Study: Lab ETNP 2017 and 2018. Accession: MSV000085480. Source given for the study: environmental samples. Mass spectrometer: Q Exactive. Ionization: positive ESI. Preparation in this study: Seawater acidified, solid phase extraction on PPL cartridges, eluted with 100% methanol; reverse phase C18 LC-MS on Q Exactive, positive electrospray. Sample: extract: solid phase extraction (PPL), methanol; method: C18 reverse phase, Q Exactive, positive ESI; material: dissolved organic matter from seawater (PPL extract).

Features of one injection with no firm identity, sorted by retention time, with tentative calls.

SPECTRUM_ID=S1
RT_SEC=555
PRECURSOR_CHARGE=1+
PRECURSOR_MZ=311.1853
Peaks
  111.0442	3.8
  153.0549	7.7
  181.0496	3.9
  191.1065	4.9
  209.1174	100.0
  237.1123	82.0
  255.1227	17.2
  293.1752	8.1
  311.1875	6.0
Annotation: Likely formula C17H26O5 ([M+H]+, ion C17H27O5+).
Peak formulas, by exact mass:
  311.1875 C17H27O5+ precursor
  293.1752 C17H25O4+ (loss of H2O)
  255.1227 C13H19O5+ (loss of C4H8)
  237.1123 C13H17O4+ (loss of C4H10O)
  209.1174 C12H17O3+ (loss of C5H10O2)
  191.1065 C12H15O2+ (loss of C5H12O3)
  153.0549 C8H9O3+ (loss of C9H18O2)

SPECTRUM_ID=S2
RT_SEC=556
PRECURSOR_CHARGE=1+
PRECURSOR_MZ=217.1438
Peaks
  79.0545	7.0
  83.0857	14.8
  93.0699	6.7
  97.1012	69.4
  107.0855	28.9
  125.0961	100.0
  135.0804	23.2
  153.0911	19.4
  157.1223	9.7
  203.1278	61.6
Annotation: [M+H]+ of C11H20O4, probably Dimethyl azelate, COC(=O)CCCCCCCC(=O)OC.
Candidates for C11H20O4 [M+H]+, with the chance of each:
  Dimethyl azelate, COC(=O)CCCCCCCC(=O)OC 0.71
  10-Methoxy-10-oxodecanoic acid, COC(=O)CCCCCCCCC(=O)O 0.04
  not listed 0.25
Peak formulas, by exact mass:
  203.1278 C10H19O4+ (loss of CH2)
  157.1223 C9H17O2+ (*CCCCCCCC(=O)OC)
  153.0911 C9H13O2+ (loss of C2H8O2)
  135.0804 C9H11O+ (loss of C2H10O3)
  125.0961 C8H13O+ (loss of C3H8O3)
  107.0855 C8H11+ (loss of C3H10O4)
  97.1012 C7H13+ (loss of C4H8O4)
  93.0699 C7H9+ (loss of C4H12O4)
  83.0857 C6H11+ (loss of C5H10O4)
  79.0545 C6H7+ (loss of C5H14O4)

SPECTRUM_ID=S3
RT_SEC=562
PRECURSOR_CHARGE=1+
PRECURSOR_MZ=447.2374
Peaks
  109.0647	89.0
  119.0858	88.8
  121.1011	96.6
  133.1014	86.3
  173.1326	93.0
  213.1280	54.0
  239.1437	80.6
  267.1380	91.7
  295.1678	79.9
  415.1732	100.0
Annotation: Best ion formula, uncertain: C25H35O7+.
Peak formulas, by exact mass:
  267.1380 C18H19O2+ (loss of C7H16O5)
  239.1437 C17H19O+
  213.1280 C15H17O+
  173.1326 C13H17+
  133.1014 C10H13+
  121.1011 C9H13+
  119.0858 C9H11+
  109.0647 C7H9O+

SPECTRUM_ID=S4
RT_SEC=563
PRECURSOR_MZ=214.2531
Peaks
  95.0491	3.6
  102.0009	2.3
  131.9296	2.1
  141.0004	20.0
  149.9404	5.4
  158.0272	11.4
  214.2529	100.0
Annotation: Best ion formula, uncertain: C14H32N+.

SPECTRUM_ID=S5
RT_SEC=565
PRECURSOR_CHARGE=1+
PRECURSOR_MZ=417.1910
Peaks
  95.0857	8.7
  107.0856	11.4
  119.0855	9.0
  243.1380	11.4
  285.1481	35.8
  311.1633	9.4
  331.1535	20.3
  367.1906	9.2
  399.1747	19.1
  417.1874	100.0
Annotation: Losses from the precursor: C5H8O4 to 285.1481. Fragments with one fitting formula: 119.0855 C9H11+, 107.0856 C8H11+, 95.0857 C7H11+.

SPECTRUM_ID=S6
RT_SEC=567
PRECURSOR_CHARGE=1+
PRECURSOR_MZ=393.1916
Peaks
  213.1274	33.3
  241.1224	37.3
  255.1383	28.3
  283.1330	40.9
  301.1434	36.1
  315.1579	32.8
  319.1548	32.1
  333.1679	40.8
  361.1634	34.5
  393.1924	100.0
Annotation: Best ion formula, uncertain: C21H29O7+.
Peak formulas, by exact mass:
  393.1924 C21H29O7+ precursor
  361.1634 C20H25O6+ (loss of CH4O)
  319.1548 C18H23O5+ (loss of C3H6O2)
  315.1579 C19H23O4+ (loss of C2H6O3)
  301.1434 C18H21O4+ (loss of C3H8O3)
  283.1330 C18H19O3+ (loss of C3H10O4)
  255.1383 C17H19O2+ (loss of C4H10O5)
  241.1224 C16H17O2+ (loss of C5H12O5)
  213.1274 C15H17O+ (loss of C6H12O6)

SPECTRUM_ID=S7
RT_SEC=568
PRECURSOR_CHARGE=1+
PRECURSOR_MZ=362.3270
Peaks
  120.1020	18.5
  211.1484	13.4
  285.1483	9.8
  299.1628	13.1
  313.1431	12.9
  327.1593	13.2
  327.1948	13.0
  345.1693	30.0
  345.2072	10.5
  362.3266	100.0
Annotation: Best ion formula, uncertain: C20H44NO4+. This spectrum alone may not be enough to confirm it.

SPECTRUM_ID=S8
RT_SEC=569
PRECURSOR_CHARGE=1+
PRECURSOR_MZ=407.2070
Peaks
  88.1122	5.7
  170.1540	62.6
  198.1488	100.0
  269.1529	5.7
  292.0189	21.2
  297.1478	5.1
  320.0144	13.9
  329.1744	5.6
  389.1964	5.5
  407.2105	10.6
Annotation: Best ion formula, uncertain: C22H31O7+. This scan alone may not settle the call. Some main peaks are unassigned, so the spectrum may be mixed.

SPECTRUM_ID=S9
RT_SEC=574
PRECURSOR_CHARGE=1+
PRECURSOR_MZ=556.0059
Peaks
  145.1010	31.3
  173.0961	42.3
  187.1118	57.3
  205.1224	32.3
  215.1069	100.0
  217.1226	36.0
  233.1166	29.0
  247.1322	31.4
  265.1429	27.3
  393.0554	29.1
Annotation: Fragments with one fitting formula: 145.1010 C11H13+.

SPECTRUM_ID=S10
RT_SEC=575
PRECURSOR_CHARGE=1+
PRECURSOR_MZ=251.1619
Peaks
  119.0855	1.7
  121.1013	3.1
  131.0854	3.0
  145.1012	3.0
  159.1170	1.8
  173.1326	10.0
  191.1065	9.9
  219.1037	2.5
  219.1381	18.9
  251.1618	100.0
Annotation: The ion is C13H24NaO3+. Another ion of the same compound would help confirm this.

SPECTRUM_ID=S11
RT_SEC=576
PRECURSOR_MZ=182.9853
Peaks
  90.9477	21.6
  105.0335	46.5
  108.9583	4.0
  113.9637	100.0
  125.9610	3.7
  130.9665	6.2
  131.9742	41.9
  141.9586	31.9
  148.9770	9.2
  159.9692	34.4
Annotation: Likely inorganic or metal-containing ion.

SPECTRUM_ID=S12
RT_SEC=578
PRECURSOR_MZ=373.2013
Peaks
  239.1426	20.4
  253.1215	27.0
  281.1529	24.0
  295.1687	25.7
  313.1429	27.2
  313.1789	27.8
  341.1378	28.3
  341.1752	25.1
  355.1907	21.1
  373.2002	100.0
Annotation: The ion is C22H29O5+.
Candidates, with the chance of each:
  Neoquassin, COC1=CC(C)C2CC3OC(O)CC4C(C)=C(OC)C(=O)C(C2(C)C1=O)C34C as [M+H-H2O]+ 0.30
  Nigakilactone F, COC1=CC(C)C2CC3OC(=O)CC4C(C)(O)C(OC)C(O)C(C2(C)C1=O)C34C as [M+H-2H2O]+ 0.04
  not listed 0.66
Peak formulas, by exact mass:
  373.2002 C22H29O5+ precursor
  355.1907 C22H27O4+ (loss of H2O)
  341.1752 C21H25O4+ (loss of CH4O)
  313.1789 C20H25O3+ (loss of C2H4O2)
  313.1429 C19H21O4+ (loss of C3H8O)
  295.1687 C20H23O2+ (loss of C2H6O3)
  281.1529 C19H21O2+ (loss of C3H8O3)
  253.1215 C17H17O2+ (loss of C5H12O3)
  239.1426 C17H19O+ (loss of C5H10O4)

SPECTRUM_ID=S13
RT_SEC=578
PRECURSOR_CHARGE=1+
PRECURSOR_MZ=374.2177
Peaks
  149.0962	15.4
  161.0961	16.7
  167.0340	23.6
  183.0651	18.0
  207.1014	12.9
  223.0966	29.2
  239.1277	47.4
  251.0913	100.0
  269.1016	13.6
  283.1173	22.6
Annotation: Likely formula C18H28O7 ([M+NH4]+, ion C18H32NO7+). Some main peaks are unassigned, so the spectrum may be mixed.

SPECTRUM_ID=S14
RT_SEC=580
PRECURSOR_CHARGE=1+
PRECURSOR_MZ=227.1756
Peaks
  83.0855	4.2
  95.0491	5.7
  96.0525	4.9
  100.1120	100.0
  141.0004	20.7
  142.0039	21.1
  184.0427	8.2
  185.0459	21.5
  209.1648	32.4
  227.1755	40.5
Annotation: Likely formula C12H22N2O2 ([M+H]+, ion C12H23N2O2+).
Peak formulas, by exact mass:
  227.1755 C12H23N2O2+ precursor
  209.1648 C12H21N2O+ (loss of H2O)
  100.1120 C6H14N+ (loss of C6H9NO2)
  95.0491 C6H7O+ (loss of C6H16N2O)
  83.0855 C6H11+ (loss of C6H12N2O2)

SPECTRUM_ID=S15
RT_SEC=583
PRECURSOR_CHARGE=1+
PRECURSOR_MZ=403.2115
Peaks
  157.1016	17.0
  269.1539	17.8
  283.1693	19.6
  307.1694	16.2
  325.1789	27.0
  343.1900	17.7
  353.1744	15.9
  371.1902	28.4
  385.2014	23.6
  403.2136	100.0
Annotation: The ion is C23H31O6+.
Candidates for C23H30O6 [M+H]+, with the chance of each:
  Cortisone acetate, CC(=O)OCC(=O)C1(O)CCC2C3CCC4=CC(=O)CCC4(C)C3C(=O)CC21C 0.16
  C=C1CC23CC1(C)CCC2C12CCC(OC(C)=O)C(C)(C(=O)O1)C2C3C(=O)OC 0.07
  C=C1CC23CC1(OC(C)=O)CCC2C12CCC(C)C(C)(C(=O)O1)C2C3C(=O)OC 0.03
  not listed 0.74
Peak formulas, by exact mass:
  403.2136 C23H31O6+ precursor
  385.2014 C23H29O5+ (loss of H2O)
  353.1744 C22H25O4+ (loss of CH6O2)
  343.1900 C21H27O4+ (loss of C2H4O2)
  325.1789 C21H25O3+ (loss of C2H6O3)
  307.1694 C21H23O2+ (loss of C2H8O4)
  283.1693 C19H23O2+ (loss of C4H8O4)
  269.1539 C18H21O2+ (loss of C5H10O4)
  157.1016 C12H13+

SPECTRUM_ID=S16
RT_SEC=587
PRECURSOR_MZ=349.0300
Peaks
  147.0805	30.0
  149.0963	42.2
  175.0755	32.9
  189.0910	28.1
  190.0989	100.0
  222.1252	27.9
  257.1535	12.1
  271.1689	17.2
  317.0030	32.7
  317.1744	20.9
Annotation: Losses from the precursor: CH4O to 317.0030. Ranked ion formulas (unconfirmed): C14H14BrN4O2+, score 0.20.

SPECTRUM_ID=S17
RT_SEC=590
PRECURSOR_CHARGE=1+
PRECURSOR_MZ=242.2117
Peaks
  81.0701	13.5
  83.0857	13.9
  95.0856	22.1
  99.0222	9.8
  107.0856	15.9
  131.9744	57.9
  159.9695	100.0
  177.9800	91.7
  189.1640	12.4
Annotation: The ion is C14H28NO2+.

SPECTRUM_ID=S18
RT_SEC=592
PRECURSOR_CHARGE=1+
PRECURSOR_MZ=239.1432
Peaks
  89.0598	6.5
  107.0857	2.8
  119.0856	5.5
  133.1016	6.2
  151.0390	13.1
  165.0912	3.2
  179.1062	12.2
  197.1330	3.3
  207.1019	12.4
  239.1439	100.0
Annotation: Best ion formula, uncertain: C17H19O+. This scan alone may not settle the call.

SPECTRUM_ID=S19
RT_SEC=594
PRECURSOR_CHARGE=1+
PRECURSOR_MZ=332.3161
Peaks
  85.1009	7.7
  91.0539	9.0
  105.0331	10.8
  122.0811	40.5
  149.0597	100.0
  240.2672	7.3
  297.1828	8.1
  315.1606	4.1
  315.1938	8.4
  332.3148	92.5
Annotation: Best ion formula, uncertain: C19H42NO3+. This scan alone may not settle the call.

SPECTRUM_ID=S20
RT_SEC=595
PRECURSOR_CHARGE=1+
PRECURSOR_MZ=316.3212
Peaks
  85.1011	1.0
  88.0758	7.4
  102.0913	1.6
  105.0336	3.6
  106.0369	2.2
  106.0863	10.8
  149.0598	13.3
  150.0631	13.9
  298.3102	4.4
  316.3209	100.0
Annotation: The ion is C19H42NO2+.

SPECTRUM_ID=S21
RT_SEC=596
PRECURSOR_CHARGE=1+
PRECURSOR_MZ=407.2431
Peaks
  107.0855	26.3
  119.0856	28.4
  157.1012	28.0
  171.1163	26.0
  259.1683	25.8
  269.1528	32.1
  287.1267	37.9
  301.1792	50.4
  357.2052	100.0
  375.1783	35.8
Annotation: Likely formula C23H34O6 ([M+H]+, ion C23H35O6+).
Candidates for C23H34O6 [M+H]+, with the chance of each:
  COC1=CC(C)C2CC3OC(=O)CC4C(C)C(OC)C(OC)C(C2(C)C1=O)C34C 0.13
  COC1=CC(C)C2CC3OC(OC)CC4C(C)C5OCOC5C(C2(C)C1=O)C34C (in silico) 0.04
  not listed 0.83
Peak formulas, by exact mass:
  357.2052 C22H29O4+ (loss of CH6O2)
  301.1792 C19H25O3+ (loss of C4H10O3)
  259.1683 C17H23O2+ (loss of C6H12O4)
  171.1163 C13H15+
  157.1012 C12H13+
  119.0856 C9H11+
  107.0855 C8H11+

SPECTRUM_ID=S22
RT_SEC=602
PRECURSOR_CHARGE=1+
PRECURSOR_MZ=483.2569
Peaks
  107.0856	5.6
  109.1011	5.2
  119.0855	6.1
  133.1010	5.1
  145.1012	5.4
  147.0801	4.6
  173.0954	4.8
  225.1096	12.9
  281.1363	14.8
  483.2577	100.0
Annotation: Likely formula C23H40O9 ([M+Na]+, ion C23H40NaO9+). This scan alone may not settle the call.
Peak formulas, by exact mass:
  483.2577 C23H40NaO9+ precursor
  281.1363 C13H22NaO5+
  225.1096 C10H18NaO4+
  173.0954 C12H13O+
  147.0801 C10H11O+
  145.1012 C11H13+
  133.1010 C10H13+
  119.0855 C9H11+
  109.1011 C8H13+
  107.0856 C8H11+

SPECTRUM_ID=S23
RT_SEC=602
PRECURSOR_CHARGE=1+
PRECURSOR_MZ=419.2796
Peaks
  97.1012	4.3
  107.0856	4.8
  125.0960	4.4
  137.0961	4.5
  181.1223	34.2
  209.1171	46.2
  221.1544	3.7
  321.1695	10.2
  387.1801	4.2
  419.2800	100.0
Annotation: Likely smenopyrone, CCc1oc(C(C)C(O)C(C)C2=C(C)C(=O)C(C)C(C(C)CC)O2)c(C)c(=O)c1C or a close isomer (C25H38O5, [M+H]+).
Candidates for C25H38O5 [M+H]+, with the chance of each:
  smenopyrone, CCc1oc(C(C)C(O)C(C)C2=C(C)C(=O)C(C)C(C(C)CC)O2)c(C)c(=O)c1C 0.39
  not listed 0.61
Peak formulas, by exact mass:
  419.2800 C25H39O5+ precursor
  321.1695 C18H25O5+ (loss of C7H14)
  221.1544 C14H21O2+ (loss of C11H18O3)
  209.1171 C12H17O3+
  181.1223 C11H17O2+
  137.0961 C9H13O+
  125.0960 C8H13O+
  107.0856 C8H11+
  97.1012 C7H13+

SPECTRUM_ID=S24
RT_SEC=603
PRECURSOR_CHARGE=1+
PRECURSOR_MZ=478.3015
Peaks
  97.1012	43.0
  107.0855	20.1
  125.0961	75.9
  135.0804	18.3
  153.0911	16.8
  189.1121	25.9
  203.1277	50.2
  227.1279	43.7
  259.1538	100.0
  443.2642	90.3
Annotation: Best ion formula, uncertain: C23H44NO9+.
Peak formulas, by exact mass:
  443.2642 C23H39O8+ (loss of H2O + NH3)
  259.1538 C13H23O5+
  227.1279 C12H19O4+
  203.1277 C10H19O4+
  189.1121 C9H17O4+
  153.0911 C9H13O2+
  135.0804 C9H11O+
  125.0961 C8H13O+
  107.0855 C8H11+
  97.1012 C7H13+

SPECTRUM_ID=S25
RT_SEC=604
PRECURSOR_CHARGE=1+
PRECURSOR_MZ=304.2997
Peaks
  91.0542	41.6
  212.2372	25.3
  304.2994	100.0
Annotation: Benzododecinium, CCCCCCCCCCCC[N+](C)(C)Cc1ccccc1 or a close isomer (C21H38N, [M]+).
Candidates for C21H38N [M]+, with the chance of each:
  Benzododecinium, CCCCCCCCCCCC[N+](C)(C)Cc1ccccc1 0.97
  not listed 0.03
Peak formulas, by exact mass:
  304.2994 C21H38N+ precursor
  212.2372 C14H30N+ (loss of C7H8)
  91.0542 C7H7+

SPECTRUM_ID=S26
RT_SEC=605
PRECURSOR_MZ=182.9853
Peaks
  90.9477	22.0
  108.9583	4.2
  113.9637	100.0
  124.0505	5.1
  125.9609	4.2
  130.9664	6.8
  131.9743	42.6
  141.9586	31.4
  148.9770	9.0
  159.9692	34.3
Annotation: Likely inorganic or metal-containing ion.

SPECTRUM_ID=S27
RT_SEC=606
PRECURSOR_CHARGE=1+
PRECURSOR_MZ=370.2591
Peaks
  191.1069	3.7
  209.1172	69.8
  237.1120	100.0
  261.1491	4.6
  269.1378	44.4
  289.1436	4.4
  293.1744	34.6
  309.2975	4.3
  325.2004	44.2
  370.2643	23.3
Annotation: Best ion formula, uncertain: C20H36NO5+.
Peak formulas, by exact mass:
  325.2004 C18H29O5+ (loss of C2H7N)
  293.1744 C17H25O4+ (loss of C3H11NO)
  269.1378 C14H21O5+ (loss of C6H15N)
  209.1172 C12H17O3+ (loss of C8H19NO2)

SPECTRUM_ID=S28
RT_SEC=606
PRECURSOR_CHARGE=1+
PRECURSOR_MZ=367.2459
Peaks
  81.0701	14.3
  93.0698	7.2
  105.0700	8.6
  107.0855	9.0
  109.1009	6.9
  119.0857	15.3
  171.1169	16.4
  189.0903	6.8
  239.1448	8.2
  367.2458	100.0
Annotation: Likely formula C19H36O5 ([M+Na]+, ion C19H36NaO5+). Another ion of the same compound would help confirm this.
Peak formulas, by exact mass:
  367.2458 C19H36NaO5+ precursor
  171.1169 C13H15+ (loss of C6H21NaO5)
  119.0857 C9H11+
  109.1009 C8H13+
  107.0855 C8H11+
  105.0700 C8H9+
  93.0698 C7H9+
  81.0701 C6H9+

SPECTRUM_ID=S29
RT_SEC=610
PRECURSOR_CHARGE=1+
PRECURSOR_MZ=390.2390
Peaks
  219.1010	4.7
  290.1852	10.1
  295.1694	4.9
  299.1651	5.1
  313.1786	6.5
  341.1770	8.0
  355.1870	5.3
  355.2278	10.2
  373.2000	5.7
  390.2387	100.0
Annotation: Unassigned.

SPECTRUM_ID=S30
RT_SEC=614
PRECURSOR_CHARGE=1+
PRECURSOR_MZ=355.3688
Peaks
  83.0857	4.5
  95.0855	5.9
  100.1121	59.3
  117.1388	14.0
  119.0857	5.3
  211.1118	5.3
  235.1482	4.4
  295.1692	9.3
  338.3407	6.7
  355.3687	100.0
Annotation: Tentatively N-(6-aminohexyl)hexadecanamide, CCCCCCCCCCCCCCCC(=O)NCCCCCCN or a related isomer (C22H46N2O, [M+H]+).
Candidates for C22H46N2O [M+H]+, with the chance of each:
  N-(6-aminohexyl)hexadecanamide, CCCCCCCCCCCCCCCC(=O)NCCCCCCN 0.23
  not listed 0.77
Peak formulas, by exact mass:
  355.3687 C22H47N2O+ precursor
  338.3407 C22H44NO+ (loss of NH3)
  119.0857 C9H11+
  117.1388 C6H17N2+
  100.1121 C6H14N+
  95.0855 C7H11+
  83.0857 C6H11+

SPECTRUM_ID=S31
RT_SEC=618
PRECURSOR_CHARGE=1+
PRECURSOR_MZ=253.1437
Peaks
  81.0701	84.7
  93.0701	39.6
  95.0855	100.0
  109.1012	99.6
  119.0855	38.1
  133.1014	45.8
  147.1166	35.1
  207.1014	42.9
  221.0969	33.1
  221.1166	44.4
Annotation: Likely formula C14H20O4 ([M+H]+, ion C14H21O4+).
Peak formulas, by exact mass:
  221.1166 C13H17O3+ (loss of CH4O)
  207.1014 C12H15O3+ (loss of C2H6O)
  147.1166 C11H15+ (loss of C3H6O4)
  133.1014 C10H13+ (loss of C4H8O4)
  119.0855 C9H11+ (loss of C5H10O4)
  109.1012 C8H13+ (loss of C6H8O4)
  95.0855 C7H11+ (loss of C7H10O4)
  93.0701 C7H9+ (loss of C7H12O4)
  81.0701 C6H9+ (loss of C8H12O4)

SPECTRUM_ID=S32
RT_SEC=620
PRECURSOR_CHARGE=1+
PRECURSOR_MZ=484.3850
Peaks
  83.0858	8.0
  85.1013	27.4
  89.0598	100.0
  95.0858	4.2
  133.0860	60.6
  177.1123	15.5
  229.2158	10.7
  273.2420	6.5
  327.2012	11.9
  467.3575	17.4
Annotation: Tentatively CCCCCCCCCCOCCOCCOCCOCCOCCOCCOCCO or a related isomer (C24H50O8, [M+NH4]+).
Candidates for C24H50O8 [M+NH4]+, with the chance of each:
  CCCCCCCCCCOCCOCCOCCOCCOCCOCCOCCO 0.64
  not listed 0.36
Peak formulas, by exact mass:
  467.3575 C24H51O8+ (loss of NH3)
  327.2012 C14H31O8+ (loss of C10H23N)
  229.2158 C14H29O2+
  177.1123 C8H17O4+
  133.0860 C6H13O3+
  95.0858 C7H11+
  89.0598 C4H9O2+
  85.1013 C6H13+
  83.0858 C6H11+

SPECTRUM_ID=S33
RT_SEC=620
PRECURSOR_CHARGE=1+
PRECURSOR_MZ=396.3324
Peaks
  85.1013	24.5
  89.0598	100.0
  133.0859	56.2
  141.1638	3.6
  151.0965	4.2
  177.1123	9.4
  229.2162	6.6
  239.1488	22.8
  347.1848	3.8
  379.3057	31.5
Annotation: Tentatively 2-[2-[2-[2-(2-decoxyethoxy)ethoxy]ethoxy]ethoxy]ethanol, CCCCCCCCCCOCCOCCOCCOCCOCCO or a related isomer (C20H42O6, [M+NH4]+). Likely class: Organooxygen compounds.
Candidates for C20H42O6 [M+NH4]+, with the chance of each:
  2-[2-[2-[2-(2-decoxyethoxy)ethoxy]ethoxy]ethoxy]ethanol, CCCCCCCCCCOCCOCCOCCOCCOCCO 0.51
  CCCCC(C)CCCCOCCOCCOCCOCCOCCO 0.06
  CCCCCCC(C)CCOCCOCCOCCOCCOCCO 0.05
  CC(C)CCCCCCCOCCOCCOCCOCCOCCO 0.04
  CCCCCC(C)CCCOCCOCCOCCOCCOCCO 0.04
  not listed 0.30
Peak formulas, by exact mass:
  379.3057 C20H43O6+ (loss of NH3)
  239.1488 C10H23O6+ (loss of C10H23N)
  177.1123 C8H17O4+
  151.0965 C6H15O4+
  133.0859 C6H13O3+
  89.0598 C4H9O2+
  85.1013 C6H13+

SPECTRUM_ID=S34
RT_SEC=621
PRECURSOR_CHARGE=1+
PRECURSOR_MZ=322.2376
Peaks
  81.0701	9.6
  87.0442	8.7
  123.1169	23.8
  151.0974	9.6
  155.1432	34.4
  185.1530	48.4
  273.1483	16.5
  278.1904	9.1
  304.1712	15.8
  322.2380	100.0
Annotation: Best ion formula, uncertain: C19H32NO3+.
Peak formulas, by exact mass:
  322.2380 C19H32NO3+ precursor
  185.1530 C11H21O2+ (loss of C8H11NO)
  155.1432 C10H19O+ (loss of C9H13NO2)
  123.1169 C9H15+ (loss of C10H17NO3)
  87.0442 C4H7O2+
  81.0701 C6H9+
